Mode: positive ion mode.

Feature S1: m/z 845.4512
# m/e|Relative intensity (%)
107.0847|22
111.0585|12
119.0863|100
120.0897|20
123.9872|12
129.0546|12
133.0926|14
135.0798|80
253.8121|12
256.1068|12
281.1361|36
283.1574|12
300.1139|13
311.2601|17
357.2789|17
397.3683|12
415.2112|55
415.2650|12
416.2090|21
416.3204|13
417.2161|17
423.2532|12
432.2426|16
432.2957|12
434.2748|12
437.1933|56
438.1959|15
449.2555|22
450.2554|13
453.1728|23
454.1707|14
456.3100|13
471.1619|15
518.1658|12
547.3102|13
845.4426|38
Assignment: Small ions: 129.0546 C6H9O3+, 107.0847 C8H11+. Elutes at 330 s.

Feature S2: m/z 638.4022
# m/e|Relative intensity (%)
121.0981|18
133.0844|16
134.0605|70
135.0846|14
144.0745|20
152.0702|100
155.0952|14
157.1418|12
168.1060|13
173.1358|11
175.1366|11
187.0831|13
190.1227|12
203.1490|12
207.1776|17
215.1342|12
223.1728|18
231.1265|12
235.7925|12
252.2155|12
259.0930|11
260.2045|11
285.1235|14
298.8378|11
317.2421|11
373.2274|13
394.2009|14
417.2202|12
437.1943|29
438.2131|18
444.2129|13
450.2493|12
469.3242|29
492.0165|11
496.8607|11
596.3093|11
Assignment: Tentative composition C38H56NO7+. A better scan would help confirm this. Elutes at 350 s.

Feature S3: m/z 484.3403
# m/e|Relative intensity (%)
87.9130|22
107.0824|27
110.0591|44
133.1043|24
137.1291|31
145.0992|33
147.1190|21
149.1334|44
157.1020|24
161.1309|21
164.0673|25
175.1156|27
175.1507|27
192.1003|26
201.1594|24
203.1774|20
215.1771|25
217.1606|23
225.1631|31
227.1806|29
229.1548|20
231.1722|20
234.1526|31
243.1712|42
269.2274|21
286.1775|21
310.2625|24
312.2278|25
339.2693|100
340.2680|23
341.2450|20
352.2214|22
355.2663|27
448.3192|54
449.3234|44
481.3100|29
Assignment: Losses from the precursor: 2 H2O to 448.3192. Tentative composition C30H46NO4+. Elutes at 365 s.

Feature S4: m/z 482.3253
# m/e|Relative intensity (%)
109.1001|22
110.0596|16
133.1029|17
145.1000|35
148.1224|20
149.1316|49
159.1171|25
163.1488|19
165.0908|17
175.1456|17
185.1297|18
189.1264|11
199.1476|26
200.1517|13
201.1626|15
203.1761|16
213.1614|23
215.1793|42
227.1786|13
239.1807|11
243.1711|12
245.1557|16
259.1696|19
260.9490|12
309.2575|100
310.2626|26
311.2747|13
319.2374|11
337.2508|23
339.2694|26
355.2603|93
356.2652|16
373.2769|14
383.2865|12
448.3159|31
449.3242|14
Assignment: Ion C30H44NO4+, likely [M+H]+ of C30H43NO4; structure open. Likely class: Steroids and steroid derivatives. Confidence 0.72. Elutes at 366 s.
Possible structures for C30H43NO4 [M+H]+ (probability): CC(CCC(=O)Nc1ccccc1O)C1CCC2C3CCC4CC(O)CCC4(C)C3CC(=O)C12C (in silico), p=0.07; CC(CCC(=O)Nc1ccc(O)cc1)C1CCC2C3CCC4CC(O)CCC4(C)C3CC(=O)C12C (in silico), p=0.06; not listed, p=0.87

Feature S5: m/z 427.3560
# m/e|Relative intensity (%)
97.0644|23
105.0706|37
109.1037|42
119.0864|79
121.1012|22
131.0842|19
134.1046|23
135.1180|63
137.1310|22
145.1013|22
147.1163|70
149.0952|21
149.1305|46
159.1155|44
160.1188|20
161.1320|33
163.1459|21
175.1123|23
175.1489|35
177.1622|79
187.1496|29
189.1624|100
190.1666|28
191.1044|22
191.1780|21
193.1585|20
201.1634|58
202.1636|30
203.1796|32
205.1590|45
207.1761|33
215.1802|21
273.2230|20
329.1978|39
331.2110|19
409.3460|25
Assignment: Losses from the precursor: H2O to 409.3460. Ion formula C29H47O2+; adduct and structure open. Elutes at 392 s.

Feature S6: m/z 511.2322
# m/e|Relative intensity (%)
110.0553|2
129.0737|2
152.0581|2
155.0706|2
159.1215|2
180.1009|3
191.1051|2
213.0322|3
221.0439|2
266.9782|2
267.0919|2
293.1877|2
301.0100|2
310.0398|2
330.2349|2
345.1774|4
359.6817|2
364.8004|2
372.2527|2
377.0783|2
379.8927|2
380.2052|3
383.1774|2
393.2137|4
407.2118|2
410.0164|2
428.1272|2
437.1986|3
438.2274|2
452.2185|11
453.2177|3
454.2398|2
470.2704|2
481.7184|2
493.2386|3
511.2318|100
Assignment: Small ions: 155.0706 C8H11O3+. Elutes at 396 s.

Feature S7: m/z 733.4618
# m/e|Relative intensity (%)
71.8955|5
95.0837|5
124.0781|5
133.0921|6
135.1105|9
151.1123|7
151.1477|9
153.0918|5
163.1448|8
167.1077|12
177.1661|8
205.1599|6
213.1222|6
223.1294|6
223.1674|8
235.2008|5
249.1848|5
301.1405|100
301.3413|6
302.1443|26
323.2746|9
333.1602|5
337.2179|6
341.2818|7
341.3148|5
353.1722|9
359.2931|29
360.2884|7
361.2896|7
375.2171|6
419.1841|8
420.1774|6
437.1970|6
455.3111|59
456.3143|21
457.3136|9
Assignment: Small ions: 151.1477 C11H19+, 151.1123 C10H15O+. Elutes at 431 s.

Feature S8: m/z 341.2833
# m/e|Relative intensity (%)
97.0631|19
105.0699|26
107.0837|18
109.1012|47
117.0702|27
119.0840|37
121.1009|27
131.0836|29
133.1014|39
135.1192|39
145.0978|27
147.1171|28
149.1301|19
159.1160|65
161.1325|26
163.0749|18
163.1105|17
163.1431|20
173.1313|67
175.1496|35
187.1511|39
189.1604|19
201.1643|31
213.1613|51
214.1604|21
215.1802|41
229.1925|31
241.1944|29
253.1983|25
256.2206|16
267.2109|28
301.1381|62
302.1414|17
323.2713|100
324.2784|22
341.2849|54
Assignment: Ion formula C24H37O+; adduct and structure open. Elutes at 434 s.

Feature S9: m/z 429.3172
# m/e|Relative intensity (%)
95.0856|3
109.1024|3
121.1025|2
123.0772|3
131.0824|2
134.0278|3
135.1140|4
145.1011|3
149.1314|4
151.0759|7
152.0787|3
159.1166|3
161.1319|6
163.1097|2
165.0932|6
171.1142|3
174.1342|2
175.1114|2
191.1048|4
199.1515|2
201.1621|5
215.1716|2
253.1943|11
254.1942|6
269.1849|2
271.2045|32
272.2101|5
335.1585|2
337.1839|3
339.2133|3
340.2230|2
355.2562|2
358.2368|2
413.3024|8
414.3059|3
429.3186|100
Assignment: Small ions: 161.1319 C12H17+, 151.0759 C9H11O2+, 149.1314 C11H17+. Elutes at 456 s.

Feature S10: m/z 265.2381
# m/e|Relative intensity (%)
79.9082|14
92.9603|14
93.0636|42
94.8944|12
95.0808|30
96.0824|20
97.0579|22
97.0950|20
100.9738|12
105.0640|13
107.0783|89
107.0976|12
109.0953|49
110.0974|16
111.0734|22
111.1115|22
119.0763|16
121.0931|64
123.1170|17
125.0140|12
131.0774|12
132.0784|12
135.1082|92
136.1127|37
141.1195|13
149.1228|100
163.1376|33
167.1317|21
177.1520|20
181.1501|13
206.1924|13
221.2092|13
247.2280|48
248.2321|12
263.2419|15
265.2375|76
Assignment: Losses from the precursor: H2O to 247.2280. Elutes at 459 s.

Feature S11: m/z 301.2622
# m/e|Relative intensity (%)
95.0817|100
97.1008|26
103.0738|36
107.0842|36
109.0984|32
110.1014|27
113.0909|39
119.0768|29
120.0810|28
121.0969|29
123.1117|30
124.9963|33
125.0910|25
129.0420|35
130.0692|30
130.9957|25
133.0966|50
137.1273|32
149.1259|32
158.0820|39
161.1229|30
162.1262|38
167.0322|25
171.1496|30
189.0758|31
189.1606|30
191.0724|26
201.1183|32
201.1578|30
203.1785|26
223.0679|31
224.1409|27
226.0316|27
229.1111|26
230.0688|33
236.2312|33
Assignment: Small ions: 171.1496 C9H19N2O+, 120.0810 C8H10N+, 97.1008 C7H13+. Possible markers: 120.0810 (phenylalanine immonium). Elutes at 470 s.

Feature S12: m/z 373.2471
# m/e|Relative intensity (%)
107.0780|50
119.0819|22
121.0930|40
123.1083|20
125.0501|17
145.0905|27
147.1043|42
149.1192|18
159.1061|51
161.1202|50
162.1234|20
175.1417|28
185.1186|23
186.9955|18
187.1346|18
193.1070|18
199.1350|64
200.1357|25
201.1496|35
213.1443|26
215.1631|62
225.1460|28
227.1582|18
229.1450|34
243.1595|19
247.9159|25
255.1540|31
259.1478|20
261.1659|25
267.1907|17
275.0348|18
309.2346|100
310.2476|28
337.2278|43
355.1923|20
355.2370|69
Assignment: Losses from the precursor: H2O to 355.2370, 2 H2O to 337.2278. Tentative composition C22H33N2O3+. Elutes at 472 s.

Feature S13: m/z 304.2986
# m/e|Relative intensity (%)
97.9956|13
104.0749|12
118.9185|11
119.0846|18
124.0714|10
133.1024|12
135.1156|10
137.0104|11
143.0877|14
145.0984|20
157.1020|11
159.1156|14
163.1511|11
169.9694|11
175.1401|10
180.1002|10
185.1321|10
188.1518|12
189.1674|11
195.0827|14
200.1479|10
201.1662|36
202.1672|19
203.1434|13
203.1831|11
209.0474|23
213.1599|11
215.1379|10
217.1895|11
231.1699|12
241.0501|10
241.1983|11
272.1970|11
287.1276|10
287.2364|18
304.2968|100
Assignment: Small ions: 119.0846 C9H11+. Elutes at 482 s.

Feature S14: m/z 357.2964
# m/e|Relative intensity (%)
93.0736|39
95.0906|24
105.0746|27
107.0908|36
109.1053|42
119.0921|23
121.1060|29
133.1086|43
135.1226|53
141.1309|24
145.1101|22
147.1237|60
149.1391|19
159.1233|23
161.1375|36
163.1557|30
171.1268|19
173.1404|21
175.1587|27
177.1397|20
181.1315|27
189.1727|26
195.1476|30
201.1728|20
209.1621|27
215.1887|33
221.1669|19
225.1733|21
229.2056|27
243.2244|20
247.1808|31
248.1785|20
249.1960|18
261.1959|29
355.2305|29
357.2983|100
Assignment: Small ions: 163.1557 C6H19N4O+, 159.1233 C6H15N4O+, 147.1237 C5H15N4O+. Elutes at 490 s.

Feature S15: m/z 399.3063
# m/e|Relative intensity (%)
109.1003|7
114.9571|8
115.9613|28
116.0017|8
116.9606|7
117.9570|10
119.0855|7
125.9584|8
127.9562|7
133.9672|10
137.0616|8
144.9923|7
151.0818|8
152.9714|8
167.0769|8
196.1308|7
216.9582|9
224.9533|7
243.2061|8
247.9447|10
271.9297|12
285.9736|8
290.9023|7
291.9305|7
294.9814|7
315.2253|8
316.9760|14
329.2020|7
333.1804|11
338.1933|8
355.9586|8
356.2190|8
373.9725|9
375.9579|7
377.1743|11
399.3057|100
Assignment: Small ions: 119.0855 C9H11+, 109.1003 C8H13+. Elutes at 519 s.

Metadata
Species: Homo sapiens
Acquired on: maXis
Preparation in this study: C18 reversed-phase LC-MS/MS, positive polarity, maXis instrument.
Clinical group: inflammatory bowel disease
Method: C18 LC-MS/MS, positive mode, maXis
Material: stool
Data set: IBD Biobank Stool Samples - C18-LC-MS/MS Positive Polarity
